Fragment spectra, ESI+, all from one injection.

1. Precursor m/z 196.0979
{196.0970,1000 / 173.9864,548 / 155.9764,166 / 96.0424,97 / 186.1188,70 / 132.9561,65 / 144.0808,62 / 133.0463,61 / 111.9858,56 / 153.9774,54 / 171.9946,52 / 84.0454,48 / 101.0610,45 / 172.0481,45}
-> Tentative composition C10H14NO3+. A better scan would help confirm this. Observed at 39 s.

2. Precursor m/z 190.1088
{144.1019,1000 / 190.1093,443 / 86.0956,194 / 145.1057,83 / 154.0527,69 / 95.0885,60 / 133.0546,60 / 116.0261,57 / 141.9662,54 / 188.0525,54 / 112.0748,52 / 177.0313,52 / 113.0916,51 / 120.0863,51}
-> Tentative composition C8H16NO4+. Class: Carboxylic acids and derivatives. Estimated probability 0.60. Observed at 40 s.
Assigned peaks: 86.0956: C5H12N+ (C3H4O4 lost); 112.0748: C6H10NO+ (C2H6O3 lost); 144.1019: C7H14NO2+ (CH2O2 lost); 190.1093: C8H16NO4+ (precursor)

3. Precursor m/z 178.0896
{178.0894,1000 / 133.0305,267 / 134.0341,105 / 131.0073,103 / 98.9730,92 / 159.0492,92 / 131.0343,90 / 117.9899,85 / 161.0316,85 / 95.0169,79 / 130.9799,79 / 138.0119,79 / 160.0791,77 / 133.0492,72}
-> The ion is C7H16NO2S+. A better scan would help confirm this. Observed at 40 s.

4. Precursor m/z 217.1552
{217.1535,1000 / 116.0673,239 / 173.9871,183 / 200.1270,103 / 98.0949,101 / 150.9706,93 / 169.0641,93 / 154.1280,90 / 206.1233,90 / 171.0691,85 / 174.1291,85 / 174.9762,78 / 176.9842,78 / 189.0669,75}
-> Tentative composition C10H21N2O3+. A better scan would help confirm this. Observed at 40 s.

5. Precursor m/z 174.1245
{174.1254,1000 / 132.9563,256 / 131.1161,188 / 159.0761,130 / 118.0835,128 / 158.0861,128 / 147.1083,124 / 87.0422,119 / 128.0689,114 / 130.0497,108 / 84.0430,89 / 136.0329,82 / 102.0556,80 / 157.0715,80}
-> By mass alone: 102.0556 C4H8NO2+. Observed at 40 s.

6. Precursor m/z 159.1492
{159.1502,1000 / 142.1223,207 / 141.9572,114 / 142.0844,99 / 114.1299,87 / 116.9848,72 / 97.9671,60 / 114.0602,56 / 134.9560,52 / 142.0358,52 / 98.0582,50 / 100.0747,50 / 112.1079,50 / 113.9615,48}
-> Ion C8H19N2O+, likely [M+H]+ of C8H18N2O; structure open. Observed at 40 s.

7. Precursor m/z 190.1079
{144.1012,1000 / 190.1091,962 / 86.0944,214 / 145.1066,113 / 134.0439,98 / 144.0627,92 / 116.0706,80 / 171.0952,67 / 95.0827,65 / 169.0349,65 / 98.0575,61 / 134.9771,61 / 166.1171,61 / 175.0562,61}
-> Losses from the precursor: CH2O2 to 144.1012. By mass alone: 116.0706 C5H10NO2+. Formula candidates: C8H16NO4+, score 0.12. Observed at 41 s.

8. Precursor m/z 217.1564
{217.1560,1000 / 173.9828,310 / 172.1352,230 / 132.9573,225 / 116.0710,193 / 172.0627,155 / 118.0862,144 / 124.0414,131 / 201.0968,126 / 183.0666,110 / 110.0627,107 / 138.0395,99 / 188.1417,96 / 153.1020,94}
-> Tentative composition C10H21N2O3+. A better scan would help confirm this. Observed at 41 s.

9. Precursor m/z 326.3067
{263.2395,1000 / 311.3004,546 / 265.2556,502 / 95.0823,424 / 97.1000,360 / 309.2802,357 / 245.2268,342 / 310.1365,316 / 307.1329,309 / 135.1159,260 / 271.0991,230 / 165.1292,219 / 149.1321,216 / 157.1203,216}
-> The ion is C20H40NO2+. Much of the strong signal is not assigned to this ion. Observed at 41 s.

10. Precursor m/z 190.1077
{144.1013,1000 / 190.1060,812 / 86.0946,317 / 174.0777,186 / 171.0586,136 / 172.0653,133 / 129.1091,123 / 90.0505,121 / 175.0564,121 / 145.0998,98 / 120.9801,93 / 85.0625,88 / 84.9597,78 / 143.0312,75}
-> The ion is C8H16NO4+. Observed at 42 s.

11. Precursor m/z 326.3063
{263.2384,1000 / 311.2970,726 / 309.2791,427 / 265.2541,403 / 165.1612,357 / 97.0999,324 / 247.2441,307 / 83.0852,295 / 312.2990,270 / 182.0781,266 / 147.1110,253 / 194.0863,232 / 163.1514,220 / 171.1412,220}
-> The ion is C20H40NO2+. Much of the strong signal is not assigned to this ion. Observed at 42 s.

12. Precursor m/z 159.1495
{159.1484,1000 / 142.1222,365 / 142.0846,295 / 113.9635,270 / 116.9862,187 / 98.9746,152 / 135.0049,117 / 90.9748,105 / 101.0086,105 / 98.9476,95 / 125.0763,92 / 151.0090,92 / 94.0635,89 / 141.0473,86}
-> Ion C8H19N2O+, likely [M+H]+ of C8H18N2O; structure open. Observed at 42 s.

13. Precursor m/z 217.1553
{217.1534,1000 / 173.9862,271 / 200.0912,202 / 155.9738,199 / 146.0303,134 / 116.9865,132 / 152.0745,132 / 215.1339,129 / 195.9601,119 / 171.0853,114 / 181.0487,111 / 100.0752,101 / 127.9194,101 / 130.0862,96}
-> The ion is C10H21N2O3+. A better scan would help confirm this. Observed at 43 s.

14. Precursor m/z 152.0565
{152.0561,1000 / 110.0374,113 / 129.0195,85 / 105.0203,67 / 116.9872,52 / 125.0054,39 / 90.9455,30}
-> Tentative composition C5H6N5O+. A better scan would help confirm this. Observed at 43 s.

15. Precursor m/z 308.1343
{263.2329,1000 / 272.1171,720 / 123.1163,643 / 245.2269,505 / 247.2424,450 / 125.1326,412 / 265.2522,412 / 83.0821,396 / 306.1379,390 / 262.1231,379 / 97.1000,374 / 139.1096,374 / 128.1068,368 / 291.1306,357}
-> Unknown. Observed at 44 s.

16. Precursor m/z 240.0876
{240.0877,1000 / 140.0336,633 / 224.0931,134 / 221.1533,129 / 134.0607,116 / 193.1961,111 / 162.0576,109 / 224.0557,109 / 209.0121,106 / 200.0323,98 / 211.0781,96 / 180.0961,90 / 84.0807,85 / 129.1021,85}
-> Ion C11H14NO5+, likely [M+H]+ of C11H13NO5; structure open. Observed at 45 s.

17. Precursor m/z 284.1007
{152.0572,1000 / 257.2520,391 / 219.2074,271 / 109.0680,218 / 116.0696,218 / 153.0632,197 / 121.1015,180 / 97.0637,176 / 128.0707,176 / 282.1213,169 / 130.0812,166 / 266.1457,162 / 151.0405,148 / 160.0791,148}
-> The ion is C10H14N5O5+. A better scan would help confirm this. Observed at 45 s.

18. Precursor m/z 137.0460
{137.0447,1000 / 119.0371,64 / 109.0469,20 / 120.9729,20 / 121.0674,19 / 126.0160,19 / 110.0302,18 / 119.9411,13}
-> Ion C5H5N4O+, likely [M+H]+ of C5H4N4O; structure open. Observed at 46 s.

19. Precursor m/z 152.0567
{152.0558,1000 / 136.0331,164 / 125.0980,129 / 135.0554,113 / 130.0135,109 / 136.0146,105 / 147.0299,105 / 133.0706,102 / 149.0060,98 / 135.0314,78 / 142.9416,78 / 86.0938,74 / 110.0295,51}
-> Tentative composition C5H6N5O+. A better scan would help confirm this. Observed at 46 s.

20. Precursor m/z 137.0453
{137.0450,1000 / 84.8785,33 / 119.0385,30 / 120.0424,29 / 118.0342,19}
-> Tentative composition C4H9O5+. Observed at 47 s.

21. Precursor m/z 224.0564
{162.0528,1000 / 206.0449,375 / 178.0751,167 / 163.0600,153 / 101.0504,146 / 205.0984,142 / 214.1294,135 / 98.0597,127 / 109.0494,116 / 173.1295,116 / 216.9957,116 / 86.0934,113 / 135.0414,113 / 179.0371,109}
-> Tentative composition C10H10NO5+. Observed at 47 s.

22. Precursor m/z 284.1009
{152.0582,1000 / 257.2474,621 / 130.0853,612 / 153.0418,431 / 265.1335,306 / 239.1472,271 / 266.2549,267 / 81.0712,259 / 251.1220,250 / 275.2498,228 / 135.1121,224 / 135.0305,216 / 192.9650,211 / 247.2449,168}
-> The ion is C10H14N5O5+. A better scan would help confirm this. Observed at 47 s.

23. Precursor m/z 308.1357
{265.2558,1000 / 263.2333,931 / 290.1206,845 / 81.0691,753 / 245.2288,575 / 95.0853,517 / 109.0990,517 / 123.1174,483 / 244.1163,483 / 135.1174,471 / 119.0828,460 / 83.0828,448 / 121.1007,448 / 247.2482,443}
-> Tentative composition C12H22NO8+. A better scan would help confirm this. Much of the strong signal is not assigned to this ion. Observed at 49 s.

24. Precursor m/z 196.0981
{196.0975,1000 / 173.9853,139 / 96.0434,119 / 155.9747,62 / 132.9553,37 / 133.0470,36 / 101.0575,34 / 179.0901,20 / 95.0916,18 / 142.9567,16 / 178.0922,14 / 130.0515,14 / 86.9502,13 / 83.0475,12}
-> The ion is C10H14NO3+. A better scan would help confirm this. Observed at 49 s.

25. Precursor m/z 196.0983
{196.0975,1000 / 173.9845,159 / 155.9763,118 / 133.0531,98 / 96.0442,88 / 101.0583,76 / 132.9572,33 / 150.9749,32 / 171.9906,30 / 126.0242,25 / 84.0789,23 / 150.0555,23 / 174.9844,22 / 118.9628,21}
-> The ion is C10H14NO3+. A better scan would help confirm this. Observed at 50 s.

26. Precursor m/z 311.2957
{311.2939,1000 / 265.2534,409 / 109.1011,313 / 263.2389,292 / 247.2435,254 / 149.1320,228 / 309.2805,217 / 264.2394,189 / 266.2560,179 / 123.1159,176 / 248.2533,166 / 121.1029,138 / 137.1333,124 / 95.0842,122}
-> Losses from the precursor: C2H6O to 265.2534. By mass alone: 109.1011 C8H13+. Observed at 51 s.

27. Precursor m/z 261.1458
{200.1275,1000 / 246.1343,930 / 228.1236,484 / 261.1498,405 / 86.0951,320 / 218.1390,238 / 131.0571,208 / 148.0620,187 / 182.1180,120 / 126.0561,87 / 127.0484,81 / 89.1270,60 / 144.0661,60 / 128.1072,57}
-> Ion C11H21N2O5+, likely [M+H]+ of C11H20N2O5; structure open. Observed at 52 s.

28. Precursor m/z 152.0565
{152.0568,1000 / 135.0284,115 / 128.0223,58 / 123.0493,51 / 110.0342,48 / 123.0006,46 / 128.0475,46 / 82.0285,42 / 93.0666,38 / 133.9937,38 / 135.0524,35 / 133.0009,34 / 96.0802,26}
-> The ion is C5H6N5O+. A better scan would help confirm this. Observed at 52 s.

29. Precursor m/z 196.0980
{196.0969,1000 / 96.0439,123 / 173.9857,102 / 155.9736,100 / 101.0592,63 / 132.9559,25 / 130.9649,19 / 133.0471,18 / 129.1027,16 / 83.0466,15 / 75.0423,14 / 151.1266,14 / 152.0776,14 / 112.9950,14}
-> The ion is C10H14NO3+. A better scan would help confirm this. Observed at 53 s.

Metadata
Species: Mus musculus
Instrument: maXis
Preparation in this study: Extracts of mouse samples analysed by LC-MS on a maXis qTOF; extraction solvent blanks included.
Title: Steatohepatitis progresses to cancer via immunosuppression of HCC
